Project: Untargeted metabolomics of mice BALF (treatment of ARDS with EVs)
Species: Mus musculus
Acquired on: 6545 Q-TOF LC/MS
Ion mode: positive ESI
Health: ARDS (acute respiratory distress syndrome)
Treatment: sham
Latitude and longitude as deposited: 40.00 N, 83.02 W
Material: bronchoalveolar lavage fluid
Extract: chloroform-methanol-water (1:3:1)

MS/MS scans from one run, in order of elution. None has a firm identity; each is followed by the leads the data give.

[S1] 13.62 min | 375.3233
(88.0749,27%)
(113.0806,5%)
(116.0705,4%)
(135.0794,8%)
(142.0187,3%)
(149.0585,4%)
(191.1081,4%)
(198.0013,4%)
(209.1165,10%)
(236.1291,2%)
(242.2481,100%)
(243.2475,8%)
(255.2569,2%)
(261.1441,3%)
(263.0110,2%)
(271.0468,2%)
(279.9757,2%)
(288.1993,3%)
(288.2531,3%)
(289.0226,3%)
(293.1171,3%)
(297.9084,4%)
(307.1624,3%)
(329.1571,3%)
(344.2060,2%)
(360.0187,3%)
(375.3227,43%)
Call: Candidate ion formulas, none certain: C20H43N2O4+ (40% of fragment height). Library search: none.

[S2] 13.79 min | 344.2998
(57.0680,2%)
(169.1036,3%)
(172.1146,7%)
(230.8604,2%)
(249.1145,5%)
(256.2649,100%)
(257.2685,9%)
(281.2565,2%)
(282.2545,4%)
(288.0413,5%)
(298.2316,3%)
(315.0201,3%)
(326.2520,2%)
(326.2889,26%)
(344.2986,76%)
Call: Mass differences fit H2O to 326.2889. Candidate ion formulas, none certain: C20H42NOS+ (38% of fragment height). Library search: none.

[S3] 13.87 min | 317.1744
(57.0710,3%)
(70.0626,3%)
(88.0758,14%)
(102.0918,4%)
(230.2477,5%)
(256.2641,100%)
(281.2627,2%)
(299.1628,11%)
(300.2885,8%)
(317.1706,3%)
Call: Ion formula probably C17H26NaO4+. This ion alone may not settle the call. Some main peaks are unassigned, so the spectrum may be mixed.

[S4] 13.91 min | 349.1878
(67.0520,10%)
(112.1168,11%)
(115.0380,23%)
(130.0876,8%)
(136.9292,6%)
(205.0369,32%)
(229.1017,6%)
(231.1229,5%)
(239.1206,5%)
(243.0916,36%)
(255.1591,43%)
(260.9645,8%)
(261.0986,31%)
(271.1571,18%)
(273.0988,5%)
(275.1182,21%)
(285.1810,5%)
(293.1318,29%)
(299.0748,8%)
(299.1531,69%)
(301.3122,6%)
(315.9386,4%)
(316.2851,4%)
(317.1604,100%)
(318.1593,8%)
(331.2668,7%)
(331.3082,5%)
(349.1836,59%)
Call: Mass differences fit CH4O to 317.1604. Formula: undetermined. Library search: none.

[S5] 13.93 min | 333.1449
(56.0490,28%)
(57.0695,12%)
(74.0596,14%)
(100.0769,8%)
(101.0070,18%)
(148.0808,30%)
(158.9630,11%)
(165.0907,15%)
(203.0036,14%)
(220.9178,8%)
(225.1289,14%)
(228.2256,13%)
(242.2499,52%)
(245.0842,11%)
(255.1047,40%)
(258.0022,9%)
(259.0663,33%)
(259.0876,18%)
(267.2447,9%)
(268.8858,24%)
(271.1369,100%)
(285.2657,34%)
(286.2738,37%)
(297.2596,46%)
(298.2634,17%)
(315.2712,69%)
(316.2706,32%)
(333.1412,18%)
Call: Formula: undetermined. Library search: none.

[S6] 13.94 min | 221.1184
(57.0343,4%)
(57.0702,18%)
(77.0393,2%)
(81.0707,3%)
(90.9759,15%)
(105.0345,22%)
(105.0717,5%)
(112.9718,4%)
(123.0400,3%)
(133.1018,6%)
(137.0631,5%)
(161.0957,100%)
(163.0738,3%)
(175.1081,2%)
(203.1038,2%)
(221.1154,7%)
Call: C13H17O3+; most likely C13H16O3 as [M+H]+. No structure assigned. This scan alone may not settle the call. (p = 0.77).
Peaks:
  57.0702 C4H9+
  105.0345 C7H5O+
  133.1018 C10H13+ (C3H4O3 lost)
  161.0957 C11H13O+ (C2H4O2 lost)
  221.1154 C13H17O3+ (precursor)

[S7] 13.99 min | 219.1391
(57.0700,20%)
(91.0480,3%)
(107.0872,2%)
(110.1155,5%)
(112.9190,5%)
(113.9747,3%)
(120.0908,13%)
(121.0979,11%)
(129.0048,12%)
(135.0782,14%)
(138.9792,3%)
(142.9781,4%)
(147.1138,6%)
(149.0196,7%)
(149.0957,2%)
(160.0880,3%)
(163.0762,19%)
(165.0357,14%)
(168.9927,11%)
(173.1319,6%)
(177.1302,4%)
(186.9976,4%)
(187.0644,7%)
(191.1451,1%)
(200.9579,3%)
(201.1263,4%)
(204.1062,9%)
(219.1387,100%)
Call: Composition C14H19O2+; not identified further.

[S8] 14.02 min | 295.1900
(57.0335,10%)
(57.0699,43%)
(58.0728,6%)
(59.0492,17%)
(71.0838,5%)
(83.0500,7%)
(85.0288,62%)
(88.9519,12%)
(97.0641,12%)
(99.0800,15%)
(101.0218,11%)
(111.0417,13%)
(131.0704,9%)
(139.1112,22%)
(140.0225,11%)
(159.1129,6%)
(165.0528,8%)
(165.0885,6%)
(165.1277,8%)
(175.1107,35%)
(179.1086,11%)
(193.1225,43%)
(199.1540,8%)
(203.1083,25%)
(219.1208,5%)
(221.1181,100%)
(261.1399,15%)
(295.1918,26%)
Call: C17H27O4+; most likely C17H26O4 as [M+H]+. No structure assigned. (p = 0.82).
Peaks:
  57.0335 C3H5O+
  57.0699 C4H9+
  59.0492 C3H7O+
  83.0500 C5H7O+
  85.0288 C4H5O2+
  97.0641 C6H9O+
  99.0800 C6H11O+
  131.0704 C6H11O3+
  139.1112 C9H15O+
  165.1277 C11H17O+
  193.1225 C12H17O2+
  221.1181 C13H17O3+ (C4H10O lost)
  295.1918 C17H27O4+ (precursor)

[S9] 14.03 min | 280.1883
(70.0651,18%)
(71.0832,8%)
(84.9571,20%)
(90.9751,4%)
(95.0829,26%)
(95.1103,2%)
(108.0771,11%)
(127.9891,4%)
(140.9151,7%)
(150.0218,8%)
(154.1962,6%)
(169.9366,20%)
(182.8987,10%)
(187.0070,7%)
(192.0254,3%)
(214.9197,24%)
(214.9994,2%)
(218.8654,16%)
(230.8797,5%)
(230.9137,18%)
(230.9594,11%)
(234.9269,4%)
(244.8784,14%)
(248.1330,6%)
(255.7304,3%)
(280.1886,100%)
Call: Ion formula probably C14H27NNaO3+. This ion alone may not settle the call.

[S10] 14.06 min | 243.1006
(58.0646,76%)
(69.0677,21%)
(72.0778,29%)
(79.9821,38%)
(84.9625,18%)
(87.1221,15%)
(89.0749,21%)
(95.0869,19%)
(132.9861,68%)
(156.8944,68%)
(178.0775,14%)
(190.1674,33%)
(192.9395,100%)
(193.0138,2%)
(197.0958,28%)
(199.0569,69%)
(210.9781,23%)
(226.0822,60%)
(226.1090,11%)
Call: Ion formula probably C13H16NaO3+. This ion alone may not settle the call. Some main peaks are unassigned, so the spectrum may be mixed.

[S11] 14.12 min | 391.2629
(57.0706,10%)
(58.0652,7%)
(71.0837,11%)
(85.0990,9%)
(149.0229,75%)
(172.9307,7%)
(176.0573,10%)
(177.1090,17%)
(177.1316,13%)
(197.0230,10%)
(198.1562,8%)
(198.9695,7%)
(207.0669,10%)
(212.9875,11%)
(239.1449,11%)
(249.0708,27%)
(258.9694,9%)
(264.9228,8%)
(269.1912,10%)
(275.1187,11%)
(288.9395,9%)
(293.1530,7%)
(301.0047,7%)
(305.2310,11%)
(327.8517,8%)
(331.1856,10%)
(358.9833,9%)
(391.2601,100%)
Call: Ion formula probably C25H36NaO2+. This ion alone may not settle the call.

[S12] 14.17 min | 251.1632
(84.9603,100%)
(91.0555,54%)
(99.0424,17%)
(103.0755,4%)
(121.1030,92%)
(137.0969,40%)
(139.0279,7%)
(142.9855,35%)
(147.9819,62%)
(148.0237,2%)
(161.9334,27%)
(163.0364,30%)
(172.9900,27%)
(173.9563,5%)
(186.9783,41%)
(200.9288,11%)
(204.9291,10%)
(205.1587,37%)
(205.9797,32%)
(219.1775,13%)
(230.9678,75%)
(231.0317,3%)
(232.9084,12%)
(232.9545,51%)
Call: Ion formula probably C13H24NaO3+. This ion alone may not settle the call. Some main peaks are unassigned, so the spectrum may be mixed.

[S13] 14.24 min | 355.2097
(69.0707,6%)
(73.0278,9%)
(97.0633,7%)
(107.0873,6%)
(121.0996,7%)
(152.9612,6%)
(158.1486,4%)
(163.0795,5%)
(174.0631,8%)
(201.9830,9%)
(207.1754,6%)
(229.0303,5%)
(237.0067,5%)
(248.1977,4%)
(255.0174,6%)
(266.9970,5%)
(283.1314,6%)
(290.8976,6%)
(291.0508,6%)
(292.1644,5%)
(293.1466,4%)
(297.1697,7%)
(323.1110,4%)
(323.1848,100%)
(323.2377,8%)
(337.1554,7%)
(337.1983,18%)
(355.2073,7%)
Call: Ion formula probably C17H32NaO6+. This scan alone may not settle the call. (p = 0.70).
Peaks:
  69.0707 C5H9+
  73.0278 C3H5O2+
  97.0633 C4H10NaO+
  207.1754 C14H23O+
  323.1848 C16H28NaO5+ (CH4O lost)
  337.1983 C17H30NaO5+ (H2O lost)
  355.2073 C17H32NaO6+ (precursor)

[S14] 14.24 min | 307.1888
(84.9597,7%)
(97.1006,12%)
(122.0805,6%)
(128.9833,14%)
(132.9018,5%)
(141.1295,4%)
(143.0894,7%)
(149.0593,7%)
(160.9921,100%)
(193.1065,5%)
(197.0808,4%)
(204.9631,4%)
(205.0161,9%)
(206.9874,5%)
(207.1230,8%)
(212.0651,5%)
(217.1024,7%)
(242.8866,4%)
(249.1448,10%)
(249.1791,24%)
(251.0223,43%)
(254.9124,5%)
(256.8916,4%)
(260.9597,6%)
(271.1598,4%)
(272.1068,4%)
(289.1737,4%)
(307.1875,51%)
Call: Ion formula probably C16H28NaO4+. This ion alone may not settle the call. Some main peaks are unassigned, so the spectrum may be mixed.

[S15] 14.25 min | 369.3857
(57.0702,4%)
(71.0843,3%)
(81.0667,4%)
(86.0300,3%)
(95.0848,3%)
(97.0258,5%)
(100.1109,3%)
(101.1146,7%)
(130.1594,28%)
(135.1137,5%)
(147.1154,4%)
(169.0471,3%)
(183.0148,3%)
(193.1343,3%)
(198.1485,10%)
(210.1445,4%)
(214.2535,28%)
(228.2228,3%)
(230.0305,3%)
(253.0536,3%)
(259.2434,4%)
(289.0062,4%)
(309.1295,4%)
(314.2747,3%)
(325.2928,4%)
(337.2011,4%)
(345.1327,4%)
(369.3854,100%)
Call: Ion formula probably C23H49N2O+.

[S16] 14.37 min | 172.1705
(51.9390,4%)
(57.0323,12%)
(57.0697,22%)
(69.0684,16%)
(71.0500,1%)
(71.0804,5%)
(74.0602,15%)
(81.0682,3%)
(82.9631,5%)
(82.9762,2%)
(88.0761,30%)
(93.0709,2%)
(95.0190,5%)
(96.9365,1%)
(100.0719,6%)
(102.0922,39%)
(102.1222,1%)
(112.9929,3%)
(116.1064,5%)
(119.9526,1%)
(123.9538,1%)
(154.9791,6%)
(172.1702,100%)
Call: C10H22NO+; most likely C10H21NO as [M+H]+. No structure assigned. This scan alone may not settle the call. (p = 0.92).
Candidates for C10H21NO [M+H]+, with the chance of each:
  0.38 Decanamide, CCCCCCCCCC(N)=O
  0.62 other
Peaks:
  57.0697 C4H9+
  74.0602 C3H8NO+ (C7H14 lost)
  88.0761 C4H10NO+ (C6H12 lost)
  93.0709 C7H9+ (C3H13NO lost)
  102.0922 C5H12NO+ (C5H10 lost)
  116.1064 C6H14NO+ (C4H8 lost)
  172.1702 C10H22NO+ (precursor)

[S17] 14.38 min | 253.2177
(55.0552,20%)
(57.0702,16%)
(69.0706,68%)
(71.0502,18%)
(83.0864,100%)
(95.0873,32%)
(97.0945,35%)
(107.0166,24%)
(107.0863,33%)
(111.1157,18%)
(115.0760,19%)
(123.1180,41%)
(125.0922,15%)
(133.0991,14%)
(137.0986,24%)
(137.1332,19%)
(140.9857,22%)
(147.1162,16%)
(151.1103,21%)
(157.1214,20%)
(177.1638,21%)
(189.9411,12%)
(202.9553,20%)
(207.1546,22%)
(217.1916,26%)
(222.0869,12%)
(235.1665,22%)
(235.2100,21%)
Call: Composition C16H29O2+; not identified further.

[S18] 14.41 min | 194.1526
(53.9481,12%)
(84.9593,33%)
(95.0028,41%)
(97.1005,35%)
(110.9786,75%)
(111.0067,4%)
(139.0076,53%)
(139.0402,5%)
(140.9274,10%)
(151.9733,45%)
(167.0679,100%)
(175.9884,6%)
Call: Composition C10H21NNaO+; not identified further. This ion alone may not settle the call. Some main peaks are unassigned, so the spectrum may be mixed.

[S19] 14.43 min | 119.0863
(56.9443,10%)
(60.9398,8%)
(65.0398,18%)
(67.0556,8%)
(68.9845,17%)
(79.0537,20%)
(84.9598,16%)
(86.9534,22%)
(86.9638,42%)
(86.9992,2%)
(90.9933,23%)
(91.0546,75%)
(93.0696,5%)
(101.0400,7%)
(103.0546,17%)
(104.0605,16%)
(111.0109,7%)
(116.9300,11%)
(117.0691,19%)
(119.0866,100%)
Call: Composition C9H11+; not identified further.
